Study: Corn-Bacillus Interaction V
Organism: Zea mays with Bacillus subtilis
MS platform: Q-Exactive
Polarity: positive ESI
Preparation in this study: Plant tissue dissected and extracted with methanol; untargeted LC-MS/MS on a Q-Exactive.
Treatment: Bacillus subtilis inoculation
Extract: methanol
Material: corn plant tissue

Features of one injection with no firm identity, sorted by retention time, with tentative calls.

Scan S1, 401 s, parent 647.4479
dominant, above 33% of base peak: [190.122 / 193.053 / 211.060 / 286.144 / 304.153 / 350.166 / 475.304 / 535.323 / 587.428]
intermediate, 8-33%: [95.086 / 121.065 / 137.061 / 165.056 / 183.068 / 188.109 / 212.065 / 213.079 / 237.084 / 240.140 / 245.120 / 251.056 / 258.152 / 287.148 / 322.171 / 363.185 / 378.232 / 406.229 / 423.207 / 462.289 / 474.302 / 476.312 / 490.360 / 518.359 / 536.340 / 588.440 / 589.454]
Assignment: The ion is C36H64NaO8+. This scan alone may not settle the call.

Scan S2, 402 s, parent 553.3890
dominant, above 33% of base peak: [313.180 [C15H30NaO3S+] / 553.390 [precursor]]
intermediate, 8-33%: [314.183]
minor, below 8%: [81.070 [C6H9+] / 89.060 / 95.086 / 109.102 / 121.102 / 225.046 / 263.202 / 313.130 / 313.146 [C14H26NaO4S+] / 315.183 / 355.075 / 447.348]
Assignment: Best ion formula, uncertain: C30H58NaO5S+. (p = 0.71).
Candidates for C30H58O5S [M+Na]+, with the chance of each: 0.37 Didodecyl 3,3'-sulphinylbispropionate, CCCCCCCCCCCCOC(=O)CC[S+]([O-])CCC(=O)OCCCCCCCCCCCC; 0.63 not listed

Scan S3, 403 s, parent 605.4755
dominant, above 33% of base peak: [605.475 [precursor]]
intermediate, 8-33%: [262.252 / 349.235 [C19H34NaO4+]]
minor, below 8%: [79.055 [C6H7+] / 81.071 [C6H9+] / 83.086 [C6H11+] / 88.077 / 91.055 [C7H7+] / 93.070 [C7H9+] / 94.065 / 95.086 [C7H11+] / 105.071 [C8H9+] / 107.086 [C8H11+] / 109.102 [C8H13+] / 119.087 [C9H11+] / 121.102 [C9H13+] / 133.102 [C10H13+] / 135.081 [C9H11O+] / 147.118 [C11H15+] / 149.134 / 179.145 / 209.118 [C12H17O3+] / 217.145 / 249.151 / 250.152 / 263.259 / 275.205 / 277.220 / 280.266 / 307.231 / 331.225 / 342.305 / 350.243 / 395.683 / 542.502 / 589.492]
Assignment: Likely formula C35H66O6 ([M+Na]+, ion C35H66NaO6+). This scan alone may not settle the call. (p = 0.76)

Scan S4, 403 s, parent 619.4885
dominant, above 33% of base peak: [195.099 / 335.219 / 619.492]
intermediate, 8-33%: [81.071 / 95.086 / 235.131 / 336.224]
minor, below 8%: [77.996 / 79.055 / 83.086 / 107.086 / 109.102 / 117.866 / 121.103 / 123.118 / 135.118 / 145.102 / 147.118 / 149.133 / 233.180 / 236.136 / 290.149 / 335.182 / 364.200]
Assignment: By mass alone: 109.102 C8H13+, 95.086 C7H11+, 81.071 C6H9+.

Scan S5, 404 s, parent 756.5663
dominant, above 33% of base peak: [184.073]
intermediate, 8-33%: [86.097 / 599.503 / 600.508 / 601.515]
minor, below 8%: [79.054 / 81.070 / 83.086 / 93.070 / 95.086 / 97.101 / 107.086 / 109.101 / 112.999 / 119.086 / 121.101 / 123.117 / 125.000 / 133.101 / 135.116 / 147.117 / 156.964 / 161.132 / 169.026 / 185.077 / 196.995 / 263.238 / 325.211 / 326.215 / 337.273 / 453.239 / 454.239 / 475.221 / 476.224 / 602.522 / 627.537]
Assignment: By mass alone: 95.086 C7H11+, 86.097 C5H12N+, 81.070 C6H9+.

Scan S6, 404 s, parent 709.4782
dominant, above 33% of base peak: [134.982 [CH5NaO4P+] / 597.485]
intermediate, 8-33%: [81.070 [C6H9+] / 95.086 [C7H11+] / 109.101 [C8H13+] / 575.504 / 598.489 / 599.499 [C37H68NaO4+] / 709.478 [precursor]]
minor, below 8%: [79.054 / 83.086 [C6H11+] / 85.101 [C6H13+] / 91.054 / 93.070 / 97.101 / 105.070 / 107.085 / 119.086 / 121.101 / 123.117 [C9H15+] / 133.101 / 135.117 / 137.133 / 147.117 / 161.133 / 169.026 / 175.148 / 239.237 / 263.238 / 429.237 / 447.248 / 447.345 / 453.237 [C22H39NaO6P+] / 576.506 / 577.514 / 643.531]
Assignment: Likely formula C38H71O8P ([M+Na]+, ion C38H71NaO8P+). (p = 0.93).
Candidates for C38H71O8P [M+Na]+, with the chance of each: 0.30 CCCCCC=CCC=CCCCCCCCC(=O)OC(COC(=O)CCCCCCCCCCCCCCC)COP(=O)(O)OC; 0.07 CCCC=CCC=CCCCCCCCC(=O)OC(COC(=O)CCCCCCCCCCCCCCCCC)COP(=O)(O)OC; 0.63 not listed

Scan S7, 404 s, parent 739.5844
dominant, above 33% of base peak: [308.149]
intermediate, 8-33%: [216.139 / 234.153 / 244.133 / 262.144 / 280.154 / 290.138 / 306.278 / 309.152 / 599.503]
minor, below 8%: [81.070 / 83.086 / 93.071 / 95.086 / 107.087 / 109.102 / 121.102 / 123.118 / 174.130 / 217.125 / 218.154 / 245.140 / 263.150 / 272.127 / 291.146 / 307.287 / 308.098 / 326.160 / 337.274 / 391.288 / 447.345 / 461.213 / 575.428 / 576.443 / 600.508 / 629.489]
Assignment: By mass alone: 95.086 C7H11+, 81.070 C6H9+. Ranked ion formulas (unconfirmed): C42H79N2O8+, score 0.34.

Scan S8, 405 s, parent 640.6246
dominant, above 33% of base peak: [211.060 / 264.268 [C18H34N+] / 282.279 [C18H36NO+] / 300.289 [C18H38NO2+] / 622.612 [C40H80NO3+] / 623.617]
intermediate, 8-33%: [81.071 [C6H9+] / 95.086 [C7H11+] / 109.102 [C8H13+] / 193.050 / 229.074 / 265.276 / 283.284 / 301.299 / 318.306 / 340.358 [C22H46NO+] / 604.614]
minor, below 8%: [83.086 [C6H11+] / 85.102 [C6H13+] / 86.061 / 93.070 [C7H9+] / 165.056 / 252.271 / 265.252 [C18H33O+] / 270.282 / 341.367 / 342.312 / 458.387 / 518.164 / 549.399 / 605.618]
Assignment: Likely formula C40H81NO4 ([M+H]+, ion C40H82NO4+). Likely class: Sphingolipids. (p = 0.98)

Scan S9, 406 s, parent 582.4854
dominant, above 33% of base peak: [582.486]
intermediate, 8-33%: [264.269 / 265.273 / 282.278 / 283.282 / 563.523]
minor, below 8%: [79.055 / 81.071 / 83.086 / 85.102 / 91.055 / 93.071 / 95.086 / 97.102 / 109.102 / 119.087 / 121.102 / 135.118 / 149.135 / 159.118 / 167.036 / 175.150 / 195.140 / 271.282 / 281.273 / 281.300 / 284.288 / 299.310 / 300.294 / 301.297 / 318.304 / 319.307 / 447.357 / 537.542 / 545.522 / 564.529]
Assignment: The ion is C36H65NNaO3+. Another ion of the same compound would help confirm this.

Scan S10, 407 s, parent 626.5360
dominant, above 33% of base peak: [149.133 [C11H17+] / 195.138 [C12H19O2+] / 227.164 [C13H23O3+] / 277.216 [C18H29O2+]]
intermediate, 8-33%: [81.070 [C6H9+] / 93.070 [C7H9+] / 95.086 [C7H11+] / 107.086 [C8H11+] / 109.101 [C8H13+] / 111.081 [C7H11O+] / 121.101 [C9H13+] / 133.101 [C10H13+] / 135.117 [C10H15+] / 159.117 [C12H15+] / 173.118 [C9H17O3+] / 177.127 [C12H17O+] / 187.133 [C10H19O3+] / 196.141 / 213.149 [C12H21O3+] / 309.242 [C19H33O3+]]
minor, below 8%: [79.055 [C6H7+] / 83.086 [C6H11+] / 91.055 [C7H7+] / 97.065 [C6H9O+] / 99.081 [C6H11O+] / 113.096 [C7H13O+] / 117.070 [C9H9+] / 131.086 [C10H11+] / 147.117 / 150.136 / 155.107 [C9H15O2+] / 160.120 / 228.168 / 278.219 / 295.226 [C18H31O3+] / 447.345]
Assignment: Likely formula C37H68O6 ([M+NH4]+, ion C37H72NO6+). (p = 0.78)

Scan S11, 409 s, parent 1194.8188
dominant, above 33% of base peak: [163.112 [C11H15O+] / 219.175 [C15H23O+] / 563.228]
intermediate, 8-33%: [83.049 [C5H7O+] / 107.049 [C7H7O+ hydroxybenzyl] / 149.060 [C9H9O2+] / 205.122 [C13H17O2+] / 220.178 / 415.175 [C23H27O7+] / 564.231 / 619.290 / 620.294 / 675.353 [C40H51O9+] / 676.357 / 729.291 [C41H45O12+] / 730.294 / 731.415 [C44H59O9+] / 732.419]
minor, below 8%: [159.081 / 164.115 / 203.143 [C14H19O+] / 261.185 / 416.178 / 447.347 / 471.238 / 527.301 / 565.234 / 711.280 / 785.354 [C45H53O12+] / 786.356 / 787.479 [C48H67O9+] / 788.481 / 841.416 / 843.543 / 844.543 / 899.605]
Assignment: Likely Antioxidant 1010, CC(C)(C)c1cc(CCC(=O)OCC(COC(=O)CCc2cc(C(C)(C)C)c(O)c(C(C)(C)C)c2)(COC(=O)CCc2cc(C(C)(C)C)c(O)c(C(C)(C)C)c2)COC(=O)CCc2cc(C(C)(C)C)c(O)c(C(C)(C)C)c2)cc(C(C)(C)C)c1O (C73H108O12, [M+NH4]+). (p = 0.84).
Candidates for C73H108O12 [M+NH4]+, with the chance of each: 0.84 Antioxidant 1010, CC(C)(C)c1cc(CCC(=O)OCC(COC(=O)CCc2cc(C(C)(C)C)c(O)c(C(C)(C)C)c2)(COC(=O)CCc2cc(C(C)(C)C)c(O)c(C(C)(C)C)c2)COC(=O)CCc2cc(C(C)(C)C)c(O)c(C(C)(C)C)c2)cc(C(C)(C)C)c1O; 0.16 not listed

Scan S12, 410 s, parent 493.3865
dominant, above 33% of base peak: [381.261 [C20H38NaO5+] / 493.386 [precursor]]
intermediate, 8-33%: [269.140 / 382.271]
minor, below 8%: [87.016 / 187.039 / 200.979 / 276.178 / 297.891 / 453.341 / 458.552]
Assignment: Best ion formula, uncertain: C28H54NaO5+. This scan alone may not settle the call. (p = 0.81).
Candidates for C28H54O5 [M+Na]+, with the chance of each: 0.10 hexadecyl 2-(2-octan-4-yloxy-2-oxoethoxy)acetate, CCCCCCCCCCCCCCCCOC(=O)COCC(=O)OC(CCC)CCCC; 0.90 not listed

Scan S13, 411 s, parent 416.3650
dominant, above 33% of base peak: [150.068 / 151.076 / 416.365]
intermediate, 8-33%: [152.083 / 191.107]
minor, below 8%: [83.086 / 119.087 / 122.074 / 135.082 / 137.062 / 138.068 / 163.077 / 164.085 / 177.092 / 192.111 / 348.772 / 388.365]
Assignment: Ranked ion formulas (unconfirmed): C24H51NO2P+, score 0.11.

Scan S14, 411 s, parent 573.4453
dominant, above 33% of base peak: [81.070 [C6H9+] / 95.086 [C7H11+] / 573.448 [precursor]]
intermediate, 8-33%: [79.055 [C6H7+] / 83.086 [C6H11+] / 85.102 [C6H13+] / 93.071 [C7H9+] / 97.102 [C7H13+] / 107.087 / 109.101 [C8H13+] / 123.118 / 317.209 [C18H30NaO3+]]
minor, below 8%: [85.066 [C5H9O+] / 91.055 [C7H7+] / 97.066 [C6H9O+] / 105.071 / 111.118 / 117.072 / 119.087 [C9H11+] / 121.103 / 124.069 / 133.103 / 135.118 [C10H15+] / 137.134 / 147.118 / 149.134 [C11H17+] / 151.149 / 163.150 / 170.964 / 175.150 / 201.166 / 239.240 / 271.194 / 318.214 / 447.354 / 448.035]
Assignment: Best ion formula, uncertain: C34H62NaO5+.

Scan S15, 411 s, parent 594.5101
dominant, above 33% of base peak: [277.216 [C18H29O2+] / 295.226 [C18H31O3+]]
intermediate, 8-33%: [79.054 [C6H7+] / 81.070 [C6H9+] / 83.086 [C6H11+] / 93.070 [C7H9+] / 95.086 [C7H11+] / 97.102 [C7H13+] / 107.087 [C8H11+] / 109.101 [C8H13+] / 119.087 / 121.101 [C9H13+] / 125.098 / 133.103 / 135.119 / 137.098 / 149.134 / 151.114 / 189.115 [C12H15NO+•] / 278.219 / 296.229 / 310.315 / 447.357]
minor, below 8%: [95.050 [C6H7O+] / 99.081 [C6H11O+] / 123.118 [C9H15+] / 139.113 [C9H15O+] / 147.118 [C11H15+] / 159.118 / 161.134 [C12H17+] / 175.150 / 177.129 / 195.140 / 277.187 / 313.277 / 578.601]
Assignment: Likely formula C36H64O5 ([M+NH4]+, ion C36H68NO5+). (p = 0.89)

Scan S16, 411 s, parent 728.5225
dominant, above 33% of base peak: [81.070 [C6H9+] / 95.086 [C7H11+] / 599.504 [C39H67O4+] / 600.507]
intermediate, 8-33%: [79.054 [C6H7+] / 83.086 [C6H11+] / 93.070 [C7H9+] / 107.086 [C8H11+] / 109.101 [C8H13+] / 121.101 [C9H13+] / 123.117 [C9H15+] / 169.026 [C4H10O5P+] / 575.503 [C37H67O4+] / 601.516 [C39H69O4+]]
minor, below 8%: [82.074 / 91.054 [C7H7+] / 96.089 / 97.065 / 97.101 [C7H13+] / 105.070 [C8H9+] / 107.049 / 113.000 [CH6O4P+] / 119.085 [C9H11+] / 133.101 [C10H13+] / 135.117 [C10H15+] / 137.133 [C10H17+] / 147.117 [C11H15+] / 149.133 [C11H17+] / 161.132 [C12H17+] / 163.149 / 175.151 / 245.227 / 263.237 [C18H31O+] / 319.263 / 337.274 [C21H37O3+] / 447.347 [C28H47O4+]]
Assignment: [M+NH4]+ of C40H71O8P; probably CCCCCC=CCC=CCCCCCCCC(=O)OCC(COP(=O)(O)OC)OC(=O)CCCCCCCC=CCC=CCCCCC or a near isomer. (p = 0.72).
Candidates for C40H71O8P [M+NH4]+, with the chance of each: 0.72 CCCCCC=CCC=CCCCCCCCC(=O)OCC(COP(=O)(O)OC)OC(=O)CCCCCCCC=CCC=CCCCCC; 0.03 CCC=CCC=CCC=CCCCCCCCCCC(=O)OC(COC(=O)CCCCCCCC=CCCCCCC)COP(=O)(O)OC; 0.25 not listed
